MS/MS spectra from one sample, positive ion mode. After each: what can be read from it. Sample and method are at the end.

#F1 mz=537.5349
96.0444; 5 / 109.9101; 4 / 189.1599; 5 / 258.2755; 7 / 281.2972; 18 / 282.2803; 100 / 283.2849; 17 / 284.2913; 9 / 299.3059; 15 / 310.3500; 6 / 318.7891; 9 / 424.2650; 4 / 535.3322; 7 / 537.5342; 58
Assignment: C34H69N2O2+; most likely C34H68N2O2 as [M+H]+. No structure assigned. tR 10.4 min.

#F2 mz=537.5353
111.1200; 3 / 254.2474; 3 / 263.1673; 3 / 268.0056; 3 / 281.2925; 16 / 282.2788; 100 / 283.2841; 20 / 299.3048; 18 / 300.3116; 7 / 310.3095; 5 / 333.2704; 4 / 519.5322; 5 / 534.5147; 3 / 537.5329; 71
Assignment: C34H69N2O2+; most likely C34H68N2O2 as [M+H]+. No structure assigned. This scan alone may not settle the call. Confidence 0.93. tR 10.4 min.
Chance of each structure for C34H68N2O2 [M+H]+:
  N-[2-(hexadecanoylamino)ethyl]hexadecanamide, CCCCCCCCCCCCCCCC(=O)NCCNC(=O)CCCCCCCCCCCCCCC, p=45%
  not listed, p=55%
Fragment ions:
  m/z 282.2788 C18H36NO+
  m/z 299.3048 C18H39N2O+
  m/z 310.3095 C20H40NO+
  m/z 537.5329 C34H69N2O2+ precursor

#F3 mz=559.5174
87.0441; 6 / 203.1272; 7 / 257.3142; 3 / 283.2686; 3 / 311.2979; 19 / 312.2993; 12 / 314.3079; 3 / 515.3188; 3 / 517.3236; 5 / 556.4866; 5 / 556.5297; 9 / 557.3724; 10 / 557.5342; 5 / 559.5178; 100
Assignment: Tentative composition C34H68N2NaO2+. This ion alone may not settle the call. tR 10.4 min.

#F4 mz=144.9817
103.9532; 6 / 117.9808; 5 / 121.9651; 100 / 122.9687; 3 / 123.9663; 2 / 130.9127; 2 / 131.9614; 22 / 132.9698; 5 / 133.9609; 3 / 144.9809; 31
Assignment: Reads as inorganic or metal-containing ion. Confidence 0.80. tR 10.4 min.

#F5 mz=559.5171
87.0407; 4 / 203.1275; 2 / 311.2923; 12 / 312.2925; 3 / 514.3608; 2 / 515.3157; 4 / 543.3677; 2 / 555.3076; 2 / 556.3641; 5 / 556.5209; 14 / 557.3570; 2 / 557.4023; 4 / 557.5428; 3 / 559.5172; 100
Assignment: Tentative composition C34H68N2NaO2+. This ion alone may not settle the call. tR 10.4 min.

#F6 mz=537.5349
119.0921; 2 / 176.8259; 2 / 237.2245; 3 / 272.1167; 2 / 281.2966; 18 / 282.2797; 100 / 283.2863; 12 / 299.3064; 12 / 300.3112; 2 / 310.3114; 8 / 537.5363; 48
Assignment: Tentatively N-[2-(hexadecanoylamino)ethyl]hexadecanamide, CCCCCCCCCCCCCCCC(=O)NCCNC(=O)CCCCCCCCCCCCCCC or a related isomer (C34H68N2O2, [M+H]+). Confidence 0.66. tR 10.4 min.
Chance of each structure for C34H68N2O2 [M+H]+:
  N-[2-(hexadecanoylamino)ethyl]hexadecanamide, CCCCCCCCCCCCCCCC(=O)NCCNC(=O)CCCCCCCCCCCCCCC, p=66%
  not listed, p=34%
Fragment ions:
  m/z 282.2797 C18H36NO+
  m/z 299.3064 C18H39N2O+
  m/z 537.5363 C34H69N2O2+ precursor

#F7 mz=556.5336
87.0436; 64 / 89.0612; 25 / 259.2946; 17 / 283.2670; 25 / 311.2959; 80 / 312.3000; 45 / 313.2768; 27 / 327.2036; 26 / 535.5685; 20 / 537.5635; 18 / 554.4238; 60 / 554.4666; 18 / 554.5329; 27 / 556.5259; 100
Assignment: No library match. Formula: undetermined. Small ions: 87.0436 C4H7O2+. tR 10.5 min.

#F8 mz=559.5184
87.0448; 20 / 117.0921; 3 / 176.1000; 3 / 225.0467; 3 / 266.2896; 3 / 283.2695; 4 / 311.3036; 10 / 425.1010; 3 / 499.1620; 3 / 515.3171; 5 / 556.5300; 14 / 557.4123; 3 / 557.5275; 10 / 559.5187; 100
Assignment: Tentative composition C34H68N2NaO2+. This ion alone may not settle the call. tR 10.5 min.

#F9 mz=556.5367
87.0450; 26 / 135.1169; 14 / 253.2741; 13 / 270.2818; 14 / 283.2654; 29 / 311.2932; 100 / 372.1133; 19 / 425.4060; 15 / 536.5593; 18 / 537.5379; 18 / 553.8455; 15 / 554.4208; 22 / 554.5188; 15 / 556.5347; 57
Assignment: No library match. Formula: undetermined. Small ions: 135.1169 C10H15+. tR 10.5 min.

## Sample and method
Source: Homo sapiens
Instrument: maXis
Study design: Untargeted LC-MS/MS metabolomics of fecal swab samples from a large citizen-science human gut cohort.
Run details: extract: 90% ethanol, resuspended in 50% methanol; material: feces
Dataset: AmericanGut3K dataset
